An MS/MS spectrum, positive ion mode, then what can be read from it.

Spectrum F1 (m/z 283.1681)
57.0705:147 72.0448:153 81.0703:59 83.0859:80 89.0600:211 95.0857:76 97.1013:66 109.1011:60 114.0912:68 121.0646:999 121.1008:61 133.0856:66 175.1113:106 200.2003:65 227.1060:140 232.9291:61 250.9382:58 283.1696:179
Best ion formula, uncertain: C19H23O2+. The call may need more than this one scan. (p = 0.74). Retention 4.7 min.
Peaks:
- 283.1696 C19H23O2+ (precursor)
- 227.1060 C15H15O2+
- 175.1113 C12H15O+
- 121.0646 C8H9O+
- 109.1011 C8H13+
- 97.1013 C7H13+
- 95.0857 C7H11+
- 83.0859 C6H11+
- 81.0703 C6H9+
- 57.0705 C4H9+
Candidates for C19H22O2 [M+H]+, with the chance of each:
- 4-(3-Methyl-2-butenyl)-5-phenethylbenzene-1,3-diol, CC(C)=CCc1c(O)cc(O)cc1CCc1ccccc1, p=0.06
- 4-Prenyldihydropinosylvin, CC(C)=CCc1c(O)cc(CCc2ccccc2)cc1O, p=0.04
- not listed, p=0.90

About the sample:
Organism: Mus musculus
Acquired on: Q Exactive Plus
Sample metadata: material: cells; strain: Neuro-2a; treatment: acetamiprid
Data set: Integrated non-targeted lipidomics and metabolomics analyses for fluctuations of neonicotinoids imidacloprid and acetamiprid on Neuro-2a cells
